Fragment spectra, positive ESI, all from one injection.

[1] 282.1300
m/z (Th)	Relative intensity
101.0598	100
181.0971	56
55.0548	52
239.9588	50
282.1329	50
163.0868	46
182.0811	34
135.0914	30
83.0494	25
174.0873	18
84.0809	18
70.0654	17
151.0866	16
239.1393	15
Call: Low-mass fragments fit 84.0809 C5H10N+, 70.0654 C4H8N+, 55.0548 C4H7+. Often a marker: 84.0809 (lysine or pipecolate immonium), 70.0654 (proline immonium); isomers are possible. No formula scored well. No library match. Retention time: 0.5 min.

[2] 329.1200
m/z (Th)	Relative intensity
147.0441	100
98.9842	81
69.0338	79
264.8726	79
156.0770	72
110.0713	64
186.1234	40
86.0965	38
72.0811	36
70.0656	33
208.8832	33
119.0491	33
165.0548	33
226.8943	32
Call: Low-mass fragments fit 86.0965 C5H12N+, 72.0811 C4H10N+, 70.0656 C4H8N+. Often a marker: 86.0965 (leucine or isoleucine immonium), 70.0656 (proline immonium); isomers are possible. No formula scored well. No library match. Retention time: 1.3 min.

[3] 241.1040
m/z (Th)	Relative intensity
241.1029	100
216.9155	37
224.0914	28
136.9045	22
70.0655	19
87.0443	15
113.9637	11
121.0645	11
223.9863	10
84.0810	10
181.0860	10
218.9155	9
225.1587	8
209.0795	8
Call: Low-mass fragments fit 87.0443 C4H7O2+. No formula scored well. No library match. Retention time: 0.7 min.

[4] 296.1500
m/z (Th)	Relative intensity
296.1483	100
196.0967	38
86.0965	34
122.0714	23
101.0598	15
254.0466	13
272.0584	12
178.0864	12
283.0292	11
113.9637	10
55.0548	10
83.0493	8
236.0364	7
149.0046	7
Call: Ion formula probably C15H22NO5+. This scan alone may not settle the call. Confidence 0.68. Retention time: 1.2 min.
Assigned peaks: 55.0548: C4H7+; 83.0493: C5H7O+; 86.0965: C5H12N+; 101.0598: C5H9O2+; 178.0864: C10H12NO2+; 196.0967: C10H14NO3+; 296.1483: C15H22NO5+ (precursor)

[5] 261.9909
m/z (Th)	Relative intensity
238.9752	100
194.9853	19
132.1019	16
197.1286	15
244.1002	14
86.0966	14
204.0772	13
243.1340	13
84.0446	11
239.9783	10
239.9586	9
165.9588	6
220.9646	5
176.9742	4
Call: No formula scored well. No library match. Retention time: 0.7 min.

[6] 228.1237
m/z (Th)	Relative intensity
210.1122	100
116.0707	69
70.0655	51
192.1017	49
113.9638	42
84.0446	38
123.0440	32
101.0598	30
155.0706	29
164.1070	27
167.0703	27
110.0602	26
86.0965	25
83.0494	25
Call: Ion formula probably C11H18NO4+. Confidence 0.84. Retention time: 0.5 min.
Assigned peaks: 70.0655: C4H8N+; 83.0494: C5H7O+; 84.0446: C4H6NO+; 86.0965: C5H12N+; 101.0598: C5H9O2+; 110.0602: C6H8NO+; 116.0707: C5H10NO2+; 123.0440: C7H7O2+; 155.0706: C8H11O3+ loss of C3H7NO; 164.1070: C10H14NO+ loss of CH2O2 + H2O; 167.0703: C9H11O3+ loss of C2H7NO; 192.1017: C11H14NO2+ loss of 2 H2O; 210.1122: C11H16NO3+ loss of H2O

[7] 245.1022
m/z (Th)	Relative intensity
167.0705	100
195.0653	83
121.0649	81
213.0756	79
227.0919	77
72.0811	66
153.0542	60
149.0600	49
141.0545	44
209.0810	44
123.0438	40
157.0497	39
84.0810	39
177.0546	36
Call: Losses from the precursor: H2O to 227.0919, CH4O to 213.0756, 2 H2O to 209.0810. Low-mass fragments fit 84.0810 C5H10N+, 72.0811 C4H10N+. Often a marker: 84.0810 (lysine or pipecolate immonium); isomers are possible. No formula scored well. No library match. Retention time: 1.0 min.

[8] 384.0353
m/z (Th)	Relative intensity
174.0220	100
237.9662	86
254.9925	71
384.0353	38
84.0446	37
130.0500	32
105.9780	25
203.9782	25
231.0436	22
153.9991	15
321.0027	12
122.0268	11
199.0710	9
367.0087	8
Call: Ion formula probably C11H18N3O6S3+. Confidence 0.69. Retention time: 1.4 min.
Assigned peaks: 84.0446: C4H6NO+; 122.0268: C3H8NO2S+; 130.0500: C5H8NO3+; 153.9991: C3H8NO2S2+; 174.0220: C6H8NO3S+; 199.0710: C8H11N2O4+; 203.9782: C6H6NO3S2+; 231.0436: C8H11N2O4S+; 237.9662: C6H8NO3S3+; 254.9925: C6H11N2O3S3+; 321.0027: C10H13N2O4S3+ loss of CH5NO2; 367.0087: C11H15N2O6S3+ loss of NH3; 384.0353: C11H18N3O6S3+ (precursor)
Chance of each structure for C11H19N3O7S3 [M+H-H2O]+: 9% NC(CCC(=O)NC(CSSSCC(N)C(=O)O)C(=O)O)C(=O)O (in silico); 8% NC(CSSSCC(N)C(=O)NC(CCC(=O)O)C(=O)O)C(=O)O (in silico); 83% something else

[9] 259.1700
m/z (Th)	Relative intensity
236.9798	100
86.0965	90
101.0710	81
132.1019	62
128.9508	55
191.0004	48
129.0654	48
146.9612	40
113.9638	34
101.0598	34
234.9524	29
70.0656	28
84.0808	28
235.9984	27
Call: Low-mass fragments fit 86.0965 C5H12N+, 84.0808 C5H10N+, 70.0656 C4H8N+. Often a marker: 86.0965 (leucine or isoleucine immonium), 84.0808 (lysine or pipecolate immonium), 70.0656 (proline immonium); isomers are possible. No formula scored well. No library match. Retention time: 0.8 min.

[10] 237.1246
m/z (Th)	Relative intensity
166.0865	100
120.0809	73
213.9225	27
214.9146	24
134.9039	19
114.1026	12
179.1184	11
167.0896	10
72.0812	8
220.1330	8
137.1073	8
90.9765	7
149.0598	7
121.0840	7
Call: Likely formula C12H16N2O3 ([M+H]+, ion C12H17N2O3+). This scan alone may not settle the call. Confidence 0.92. Retention time: 1.0 min.
Assigned peaks: 72.0812: C4H10N+; 120.0809: C8H10N+; 137.1073: C8H13N2+; 149.0598: C9H9O2+ loss of C3H8N2O; 166.0865: C9H12NO2+ loss of C3H5NO; 179.1184: C10H15N2O+ loss of C2H2O2
Chance of each structure for C12H16N2O3 [M+H]+: 35% Ala-phe, CC(N)C(=O)NC(Cc1ccccc1)C(=O)O; 6% beta-Ala-Phe, NCCC(=O)NC(Cc1ccccc1)C(=O)O; 59% something else

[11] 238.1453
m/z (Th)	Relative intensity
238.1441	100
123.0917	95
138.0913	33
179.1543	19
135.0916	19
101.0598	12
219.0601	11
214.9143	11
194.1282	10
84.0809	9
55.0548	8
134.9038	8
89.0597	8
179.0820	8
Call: Ion formula probably C13H20NO3+. The call may need more than this one scan. Retention time: 0.6 min.

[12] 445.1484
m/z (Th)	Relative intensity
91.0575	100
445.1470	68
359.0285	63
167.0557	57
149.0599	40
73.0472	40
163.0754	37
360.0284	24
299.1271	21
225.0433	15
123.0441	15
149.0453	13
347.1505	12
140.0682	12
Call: Likely siloxane background ion. Confidence 0.95. Retention time: 1.5 min.

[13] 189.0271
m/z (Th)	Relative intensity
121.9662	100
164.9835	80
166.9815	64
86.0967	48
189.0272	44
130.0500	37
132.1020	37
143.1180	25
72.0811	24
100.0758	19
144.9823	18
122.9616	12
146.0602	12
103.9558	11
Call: The ion is C7H6N2NaO3+. Another ion of the same compound would help confirm this. Some main peaks are unassigned, so the spectrum may be mixed. Retention time: 0.7 min.

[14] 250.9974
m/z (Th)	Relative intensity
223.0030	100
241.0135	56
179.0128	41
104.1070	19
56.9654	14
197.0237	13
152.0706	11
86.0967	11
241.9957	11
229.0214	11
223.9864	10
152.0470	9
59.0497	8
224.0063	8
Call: Losses from the precursor: CO to 223.0030. Low-mass fragments fit 59.0497 C3H7O+. No formula scored well. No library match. Retention time: 0.8 min.

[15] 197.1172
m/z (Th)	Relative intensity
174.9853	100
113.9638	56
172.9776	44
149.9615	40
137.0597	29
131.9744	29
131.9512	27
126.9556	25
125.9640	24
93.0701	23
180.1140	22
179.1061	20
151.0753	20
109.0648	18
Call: Likely formula C11H16O3 ([M+H]+, ion C11H17O3+). Some main peaks are unassigned, so the spectrum may be mixed. Retention time: 1.1 min.

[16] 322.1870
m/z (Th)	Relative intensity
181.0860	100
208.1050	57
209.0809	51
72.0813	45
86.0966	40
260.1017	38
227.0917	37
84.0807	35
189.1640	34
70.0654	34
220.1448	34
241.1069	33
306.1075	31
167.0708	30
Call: Low-mass fragments fit 86.0966 C5H12N+, 84.0807 C5H10N+, 72.0813 C4H10N+, 70.0654 C4H8N+. Often a marker: 86.0966 (leucine or isoleucine immonium), 84.0807 (lysine or pipecolate immonium), 70.0654 (proline immonium); isomers are possible. No formula scored well. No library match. Retention time: 1.3 min.

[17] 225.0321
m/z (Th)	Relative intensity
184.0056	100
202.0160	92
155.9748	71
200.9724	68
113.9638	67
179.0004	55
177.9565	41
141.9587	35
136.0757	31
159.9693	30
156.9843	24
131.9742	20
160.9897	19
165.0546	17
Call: Reads as iron adduct ion (FeC8H13N2O2+). This scan alone may not settle the call. Confidence 0.84. Retention time: 1.2 min.

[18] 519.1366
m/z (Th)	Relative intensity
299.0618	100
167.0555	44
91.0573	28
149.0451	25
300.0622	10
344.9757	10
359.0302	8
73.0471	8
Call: Likely siloxane background ion. Confidence 0.95. Retention time: 1.0 min.

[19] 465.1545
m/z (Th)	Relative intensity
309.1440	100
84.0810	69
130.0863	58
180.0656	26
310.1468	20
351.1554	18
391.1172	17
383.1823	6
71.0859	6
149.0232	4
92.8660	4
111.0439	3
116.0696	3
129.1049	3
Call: Low-mass fragments fit 84.0810 C5H10N+, 71.0859 C5H11+. Often a marker: 84.0810 (lysine or pipecolate immonium); isomers are possible. No formula scored well. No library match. Retention time: 1.4 min.

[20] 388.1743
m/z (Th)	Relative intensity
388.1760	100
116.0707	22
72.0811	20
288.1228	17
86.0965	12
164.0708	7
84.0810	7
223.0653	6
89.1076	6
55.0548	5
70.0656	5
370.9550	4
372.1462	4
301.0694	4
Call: Low-mass fragments fit 116.0707 C5H10NO2+, 89.1076 C4H13N2+, 86.0965 C5H12N+, 84.0810 C5H10N+, 72.0811 C4H10N+, 70.0656 C4H8N+, 55.0548 C4H7+. Often a marker: 86.0965 (leucine or isoleucine immonium), 84.0810 (lysine or pipecolate immonium), 70.0656 (proline immonium); isomers are possible. Ranked ion formulas (unconfirmed): C21H26NO6+ 0.45. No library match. Retention time: 1.5 min.

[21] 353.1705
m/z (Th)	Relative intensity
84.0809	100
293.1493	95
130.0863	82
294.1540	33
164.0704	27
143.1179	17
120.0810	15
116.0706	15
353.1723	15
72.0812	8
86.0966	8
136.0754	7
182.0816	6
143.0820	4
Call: Losses from the precursor: C2H4O2 to 293.1493. Low-mass fragments fit 120.0810 C8H10N+, 116.0706 C5H10NO2+, 86.0966 C5H12N+, 84.0809 C5H10N+, 72.0812 C4H10N+. Often a marker: 120.0810 (phenylalanine immonium), 84.0809 (lysine or pipecolate immonium); isomers are possible. Ranked ion formulas (unconfirmed): C17H25N2O6+ 0.29. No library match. Retention time: 1.3 min.

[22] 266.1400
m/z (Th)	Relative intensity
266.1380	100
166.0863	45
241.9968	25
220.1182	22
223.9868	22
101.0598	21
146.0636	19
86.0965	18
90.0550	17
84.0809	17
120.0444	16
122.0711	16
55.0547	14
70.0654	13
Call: Ion formula probably C14H20NO4+. The call may need more than this one scan. Confidence 0.70. Retention time: 0.6 min.
Assigned peaks: 55.0547: C4H7+; 70.0654: C4H8N+; 84.0809: C5H10N+; 86.0965: C5H12N+; 90.0550: C3H8NO2+; 101.0598: C5H9O2+; 120.0444: C7H6NO+; 166.0863: C9H12NO2+; 266.1380: C14H20NO4+ (precursor)

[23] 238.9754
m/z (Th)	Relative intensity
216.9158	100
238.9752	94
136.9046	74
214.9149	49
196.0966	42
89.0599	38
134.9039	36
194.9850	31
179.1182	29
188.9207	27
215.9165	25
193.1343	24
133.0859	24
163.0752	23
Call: Losses from the precursor: CO2 to 194.9850. No formula scored well. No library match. Retention time: 0.8 min.

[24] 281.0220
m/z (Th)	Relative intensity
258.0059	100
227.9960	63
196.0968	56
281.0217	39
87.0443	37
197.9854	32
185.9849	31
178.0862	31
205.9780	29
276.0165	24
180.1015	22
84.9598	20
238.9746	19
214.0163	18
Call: Losses from the precursor: C3H6 to 238.9746. No formula scored well. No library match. Retention time: 0.7 min.

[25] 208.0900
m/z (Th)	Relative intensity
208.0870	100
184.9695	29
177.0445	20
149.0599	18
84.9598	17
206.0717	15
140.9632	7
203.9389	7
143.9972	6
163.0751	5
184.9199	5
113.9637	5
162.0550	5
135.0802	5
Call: No formula scored well. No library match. Retention time: 0.8 min.

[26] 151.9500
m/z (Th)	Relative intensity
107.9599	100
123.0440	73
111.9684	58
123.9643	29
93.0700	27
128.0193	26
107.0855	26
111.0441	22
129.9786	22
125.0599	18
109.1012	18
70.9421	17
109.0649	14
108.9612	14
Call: Losses from the precursor: CO2 to 107.9599. No formula scored well. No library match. Retention time: 1.2 min.

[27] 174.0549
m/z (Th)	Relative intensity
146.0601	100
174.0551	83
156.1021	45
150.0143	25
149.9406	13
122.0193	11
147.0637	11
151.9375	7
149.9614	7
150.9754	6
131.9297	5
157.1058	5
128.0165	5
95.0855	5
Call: Ion formula probably C10H8NO2+. Possibly formed in the source. Retention time: 1.3 min.

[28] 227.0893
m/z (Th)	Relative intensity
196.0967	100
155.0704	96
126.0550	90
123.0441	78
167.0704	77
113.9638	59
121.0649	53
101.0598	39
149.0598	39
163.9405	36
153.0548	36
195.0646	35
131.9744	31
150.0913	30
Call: No formula scored well. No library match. Retention time: 0.6 min.

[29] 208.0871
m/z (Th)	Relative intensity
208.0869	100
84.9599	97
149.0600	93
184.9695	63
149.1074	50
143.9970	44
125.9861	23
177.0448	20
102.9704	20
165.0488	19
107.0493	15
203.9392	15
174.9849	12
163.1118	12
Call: Reads as calcium adduct ion (CaC7H17N2ONa+). Confidence 0.52. Retention time: 1.4 min.

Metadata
Source: Rattus norvegicus
Mass spectrometer: Q Exactive
Study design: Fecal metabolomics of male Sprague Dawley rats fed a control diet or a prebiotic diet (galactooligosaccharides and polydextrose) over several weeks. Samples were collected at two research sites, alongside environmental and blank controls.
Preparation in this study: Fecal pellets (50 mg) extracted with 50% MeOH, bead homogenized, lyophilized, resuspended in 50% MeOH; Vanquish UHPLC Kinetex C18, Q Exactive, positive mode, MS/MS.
Material: feces
Project: ONR RatStudy
Keywords: Sleep Deprivation
